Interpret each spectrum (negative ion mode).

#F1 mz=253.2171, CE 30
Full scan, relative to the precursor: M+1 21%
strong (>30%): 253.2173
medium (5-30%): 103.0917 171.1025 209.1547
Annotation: C16H29O2-; most likely C16H30O2 as [M-H]-. No structure assigned. RT 1403 s.

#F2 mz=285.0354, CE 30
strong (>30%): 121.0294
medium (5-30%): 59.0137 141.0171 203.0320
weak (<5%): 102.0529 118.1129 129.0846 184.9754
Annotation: Formula candidates: C10H9N2O8- (47% of fragment height). The spectrum may be mixed. RT 1403 s.

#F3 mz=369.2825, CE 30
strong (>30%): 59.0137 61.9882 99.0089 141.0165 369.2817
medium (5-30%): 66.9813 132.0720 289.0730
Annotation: No confident match or formula. The spectrum may be mixed. RT 1403 s.

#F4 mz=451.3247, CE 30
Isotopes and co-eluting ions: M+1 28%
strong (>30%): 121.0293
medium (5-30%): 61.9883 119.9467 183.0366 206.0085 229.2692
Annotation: Formula candidates: C27H47O3S- (42% of fragment height). RT 1403 s.

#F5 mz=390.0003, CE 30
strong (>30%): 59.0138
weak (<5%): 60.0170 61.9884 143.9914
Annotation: Probably not a sample metabolite as such: salt cluster ion, C8H12NO11Na4-. Confidence 0.97. The spectrum may be mixed. RT 1403 s.

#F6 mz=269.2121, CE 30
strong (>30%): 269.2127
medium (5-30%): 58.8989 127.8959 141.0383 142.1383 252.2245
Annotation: Ion formula C16H29O3-; adduct and structure open. This scan alone may not settle the call. The spectrum may be mixed. RT 1403 s.

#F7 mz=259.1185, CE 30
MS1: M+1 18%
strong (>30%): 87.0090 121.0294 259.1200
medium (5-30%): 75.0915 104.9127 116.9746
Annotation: Best ion formula, uncertain: C12H19O6-. Confidence 0.54. RT 1403 s.
Peak formulas, by exact mass: 87.0090 C3H3O3- | 121.0294 C7H5O2- | 259.1200 C12H19O6- precursor

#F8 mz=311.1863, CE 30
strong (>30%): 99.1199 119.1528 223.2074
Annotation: Best ion formula, uncertain: C17H27O5-. Confidence 0.64. The spectrum may be mixed. RT 1404 s.
Peak formulas, by exact mass: 223.2074 C15H27O- loss of C2O4

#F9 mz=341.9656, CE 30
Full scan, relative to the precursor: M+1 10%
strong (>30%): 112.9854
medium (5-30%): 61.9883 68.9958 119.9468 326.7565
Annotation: Reads as inorganic or metal-containing ion. This scan alone may not settle the call. Confidence 0.78. RT 1404 s.

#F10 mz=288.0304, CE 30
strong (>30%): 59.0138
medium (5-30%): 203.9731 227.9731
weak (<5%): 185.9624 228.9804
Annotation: Formula candidates: C7H15NO7PS- (92% of fragment height). The spectrum may be mixed. RT 1404 s.

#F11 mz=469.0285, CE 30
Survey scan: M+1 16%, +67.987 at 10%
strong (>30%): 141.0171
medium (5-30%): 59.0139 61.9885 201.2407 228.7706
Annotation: Probably not a sample metabolite as such: salt cluster ion, C12H18O12Na5-. This scan alone may not settle the call. Confidence 0.90. RT 1404 s.

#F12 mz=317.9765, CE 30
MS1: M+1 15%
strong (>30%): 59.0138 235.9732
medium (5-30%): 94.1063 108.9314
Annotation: Probably not a sample metabolite as such: salt cluster ion, C6H11NO8PNaK-. This scan alone may not settle the call. Confidence 0.93. RT 1404 s.

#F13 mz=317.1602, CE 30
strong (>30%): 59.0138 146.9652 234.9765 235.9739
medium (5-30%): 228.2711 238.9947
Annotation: Best ion formula, uncertain: C15H25O7-. Another ion of the same compound would help confirm this. Much of the strong signal is not assigned to this ion. The spectrum may be mixed. RT 1404 s.

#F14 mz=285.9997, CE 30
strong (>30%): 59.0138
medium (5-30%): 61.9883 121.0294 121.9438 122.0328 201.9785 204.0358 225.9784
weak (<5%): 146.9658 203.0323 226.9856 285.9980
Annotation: Formula candidates: C5H10N3O7P2- (63% of fragment height). The spectrum may be mixed. RT 1405 s.

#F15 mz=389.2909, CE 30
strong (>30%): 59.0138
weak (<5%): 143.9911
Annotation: Ion formula C21H41O6-; adduct and structure open. This scan alone may not settle the call. Confidence 0.96. The spectrum may be mixed. RT 1405 s.
Peak formulas, by exact mass: 59.0138 C2H3O2-

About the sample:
Organism or sample type: Caenorhabditis elegans
MS platform: Thermo Orbitrap ID-X Tribrid
Preparation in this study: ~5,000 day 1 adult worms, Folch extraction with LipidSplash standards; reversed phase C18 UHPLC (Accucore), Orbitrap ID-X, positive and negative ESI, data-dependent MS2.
Genotype: osm-8(dr170) mutant
Time: day 1 adult
Material: whole worms (day 1 adults)
Method: negative mode lipidomics, C18
Medium: NGM plates with OP50, 51 mM NaCl
Project: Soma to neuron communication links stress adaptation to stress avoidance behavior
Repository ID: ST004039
